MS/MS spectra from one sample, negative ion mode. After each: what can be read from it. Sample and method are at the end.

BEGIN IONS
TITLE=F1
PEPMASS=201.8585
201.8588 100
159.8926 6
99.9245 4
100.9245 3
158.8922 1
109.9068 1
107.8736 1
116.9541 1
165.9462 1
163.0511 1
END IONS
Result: Likely inorganic or metal-containing ion. RT = 19.7 min CE 21.5.

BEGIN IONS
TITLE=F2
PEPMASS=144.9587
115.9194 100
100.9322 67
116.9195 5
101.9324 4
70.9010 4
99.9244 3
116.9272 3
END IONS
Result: Likely inorganic or metal-containing ion. The spectrum may be mixed. RT = 18.8 min CE 21.5.

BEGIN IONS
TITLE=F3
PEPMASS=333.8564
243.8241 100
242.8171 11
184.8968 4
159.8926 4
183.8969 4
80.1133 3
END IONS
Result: Likely inorganic or metal-containing ion. This scan alone may not settle the call. RT = 22.4 min CE 21.5.

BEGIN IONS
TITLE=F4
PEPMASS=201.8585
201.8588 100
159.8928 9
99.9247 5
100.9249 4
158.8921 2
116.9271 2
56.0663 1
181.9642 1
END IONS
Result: Likely inorganic or metal-containing ion. RT = 20.8 min CE 21.5.

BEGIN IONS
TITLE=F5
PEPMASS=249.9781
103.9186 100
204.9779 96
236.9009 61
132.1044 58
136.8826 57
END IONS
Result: Likely inorganic or metal-containing ion. The spectrum may be mixed. RT = 18.3 min CE 21.5.

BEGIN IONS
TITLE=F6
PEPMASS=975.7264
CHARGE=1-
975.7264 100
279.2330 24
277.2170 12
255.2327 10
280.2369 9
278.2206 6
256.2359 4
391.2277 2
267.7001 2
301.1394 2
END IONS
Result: [M-H]- of C57H102NO9P; a weak lead is CCC=CCC=CCC=CCCCCCCCC(=O)NCCOP(=O)(O)OCC(COC(=O)CCCCCCCC=CCC=CCCCCC)OC(=O)CCCCCCCCCCCCCCC or something close to it. The selected precursor is its M+1 isotope peak. RT = 21.4 min CE 21.5.

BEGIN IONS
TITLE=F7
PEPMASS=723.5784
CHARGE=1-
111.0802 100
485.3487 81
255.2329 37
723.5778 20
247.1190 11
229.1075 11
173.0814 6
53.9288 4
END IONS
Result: Ion formula C43H79O8-; adduct and structure open. RT = 20.1 min CE 21.5.
Peak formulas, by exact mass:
173.0814: C8H13O4-
229.1075: C11H17O5-
247.1190: C11H19O6-
255.2329: C16H31O2-
485.3487: C27H49O7-
723.5778: C43H79O8- (precursor)

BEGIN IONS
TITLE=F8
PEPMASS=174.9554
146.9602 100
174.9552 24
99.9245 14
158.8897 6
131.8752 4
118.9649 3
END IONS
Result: Likely inorganic or metal-containing ion. This scan alone may not settle the call. RT = 22.5 min CE 21.5.

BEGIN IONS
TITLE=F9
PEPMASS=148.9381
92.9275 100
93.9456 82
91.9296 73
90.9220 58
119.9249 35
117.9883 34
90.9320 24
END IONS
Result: Likely inorganic or metal-containing ion. The spectrum may be mixed. RT = 19.8 min CE 21.5.

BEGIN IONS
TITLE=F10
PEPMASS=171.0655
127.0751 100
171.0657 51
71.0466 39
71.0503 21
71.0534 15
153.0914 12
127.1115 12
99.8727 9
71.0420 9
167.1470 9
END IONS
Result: Precursor loses CO2 to 127.0751. RT = 19.4 min CE 21.5.

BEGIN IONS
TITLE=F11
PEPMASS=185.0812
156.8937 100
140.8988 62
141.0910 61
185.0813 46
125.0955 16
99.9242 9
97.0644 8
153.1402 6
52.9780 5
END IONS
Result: Precursor loses CO2 to 141.0910. RT = 18.3 min CE 21.5.

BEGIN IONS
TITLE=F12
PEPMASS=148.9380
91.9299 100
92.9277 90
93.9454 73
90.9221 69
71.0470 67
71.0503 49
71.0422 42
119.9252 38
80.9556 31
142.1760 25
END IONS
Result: Likely inorganic or metal-containing ion. The spectrum may be mixed. RT = 21.0 min CE 21.5.

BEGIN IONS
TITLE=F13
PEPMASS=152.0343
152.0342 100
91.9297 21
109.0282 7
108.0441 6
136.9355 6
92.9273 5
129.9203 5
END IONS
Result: Likely inorganic or metal-containing ion. This scan alone may not settle the call. RT = 21.0 min CE 21.5.

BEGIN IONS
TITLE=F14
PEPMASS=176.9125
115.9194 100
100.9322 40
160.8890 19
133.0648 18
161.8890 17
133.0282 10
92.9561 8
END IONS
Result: Likely inorganic or metal-containing ion. RT = 22.4 min CE 21.5.

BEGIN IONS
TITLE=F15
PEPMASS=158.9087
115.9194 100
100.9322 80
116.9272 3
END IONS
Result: Likely inorganic or metal-containing ion. The spectrum may be mixed. RT = 19.6 min CE 21.5.

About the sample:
Sample origin: Solanum lycopersicum
Mass spectrometer: Thermo Q Exactive Plus Orbitrap
This injection: treatment: control (no waterlogging); material: roots; method: C30 reversed phase, negative mode; strain: Moneymaker; extract: isopropanol/chloroform/methanol lipid extraction; chromatography: Reversed phase; Thermo Accucore C30 (150 x 2.1mm,2.6um)
Project: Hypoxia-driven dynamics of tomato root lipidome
